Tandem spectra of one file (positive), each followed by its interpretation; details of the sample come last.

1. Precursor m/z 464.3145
171.1372; 100 = C10H19O2+ | 133.0826; 10 | 172.1394; 9 | 127.1099; 8 | 325.1976; 8 | 89.0600; 7 | 455.8004; 6 | 177.1149; 5 | 205.1590; 5 = C14H21O+ | 326.2093; 4
Assignment: Best ion formula, uncertain: C23H47NO6P+. The call may need more than this one scan. RT = 5.1 min

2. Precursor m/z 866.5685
171.1374; 100 = C10H19O2+ | 866.5712; 63 = C40H84NO18+ precursor | 133.0833; 10 | 172.1414; 8 | 89.0601; 8 = C4H9O2+ | 849.5457; 5 | 177.1129; 2
Assignment: Best ion formula, uncertain: C40H84NO18+. Another ion of the same compound would help confirm this. RT = 5.1 min

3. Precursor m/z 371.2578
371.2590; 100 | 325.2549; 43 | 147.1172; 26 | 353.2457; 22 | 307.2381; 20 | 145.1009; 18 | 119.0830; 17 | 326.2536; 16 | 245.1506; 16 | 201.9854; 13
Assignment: The ion is C24H35O3+. RT = 5.1 min

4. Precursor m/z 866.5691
171.1377; 100 = C10H19O2+ from *CCOC(=O)CCCCCCC | 866.5660; 64 = C40H84NO18+ precursor | 89.0587; 11 = C4H9O2+ from *CCOCCO | 172.1403; 8 | 133.0843; 8 | 849.5427; 4 = C40H81O18+ | 177.1139; 4 | 303.2127; 2
Assignment: [M+NH4]+ of C40H80O18, probably CCCCCCCC(=O)OCCOCCOCCOCCOCCOCCOCCOCCOCCOCCOCCOCCOCCOCCOCCOCCO. Class: Fatty Acyls. RT = 5.1 min.
Ranked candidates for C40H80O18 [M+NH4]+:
- CCCCCCCC(=O)OCCOCCOCCOCCOCCOCCOCCOCCOCCOCCOCCOCCOCCOCCOCCOCCO 72%
- something else 28%

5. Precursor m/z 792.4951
792.4952; 100 = C36H74NO17+ precursor | 171.1377; 88 = C10H19O2+ | 133.0842; 10 | 790.5059; 9 | 103.0379; 8 = C4H7O3+ | 775.4625; 6 = C36H71O17+ | 89.0610; 5 | 776.4714; 4 | 191.0850; 3 | 296.2339; 3
Assignment: Likely formula C36H70O17 ([M+NH4]+, ion C36H74NO17+). Class: Carboxylic acids and derivatives. A better scan would help confirm this. RT = 5.1 min

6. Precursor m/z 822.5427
822.5435; 100 = C38H80NO17+ precursor | 171.1376; 79 = C10H19O2+ from *CCOC(=O)CCCCCCC | 133.0857; 8 = C6H13O3+ from *CCOCCOCCO | 89.0594; 8 = C4H9O2+ from *CCOCCO | 172.1401; 8 | 805.5178; 6 = C38H77O17+ | 806.5171; 3 | 177.1126; 3 | 215.1634; 3
Assignment: [M+NH4]+ of C38H76O17, probably CCCCCCCC(=O)OCCOCCOCCOCCOCCOCCOCCOCCOCCOCCOCCOCCOCCOCCOCCO. Class: Fatty Acyls. RT = 5.0 min.
Ranked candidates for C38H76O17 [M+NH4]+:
- CCCCCCCC(=O)OCCOCCOCCOCCOCCOCCOCCOCCOCCOCCOCCOCCOCCOCCOCCO 73%
- CCCCC(CC)C(=O)OCCOCCOCCOCCOCCOCCOCCOCCOCCOCCOCCOCCOCCOCCOCCO 4%
- something else 23%

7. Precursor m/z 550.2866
173.1324; 100 = C13H17+ | 473.2384; 51 = C23H37O10+ | 231.1743; 39 = C16H23O+ | 471.2599; 38 = C24H39O9+ | 474.2463; 35 = C23H38O10+• | 233.1525; 31 = C15H21O2+ | 131.0843; 28 = C10H11+ | 411.2393; 26 = C22H35O7+ | 171.1386; 23 = C10H19O2+ | 145.0994; 20
Assignment: Best ion formula, uncertain: C25H44NO12+. A better scan would help confirm this. RT = 5.1 min

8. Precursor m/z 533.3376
98.9834; 100 = H4O4P+ | 171.1380; 56 = C10H19O2+ | 173.1331; 26 = C13H17+ | 267.1716; 18 = C12H28O4P+ | 199.1678; 10 = C12H23O2+ | 116.9946; 10 | 131.0850; 10 = C10H11+ | 233.1528; 10 = C15H21O2+ | 533.3370; 10 = C24H55O8P2+ precursor | 119.0851; 7 = C9H11+
Assignment: Best ion formula, uncertain: C24H55O8P2+. A better scan would help confirm this. RT = 5.1 min

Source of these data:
Source: Homo sapiens
Acquired on: maXis impact HD
This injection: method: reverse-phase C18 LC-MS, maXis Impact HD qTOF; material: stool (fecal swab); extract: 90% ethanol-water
Data set: American Gut Phase 1 - Metabolomics
Repository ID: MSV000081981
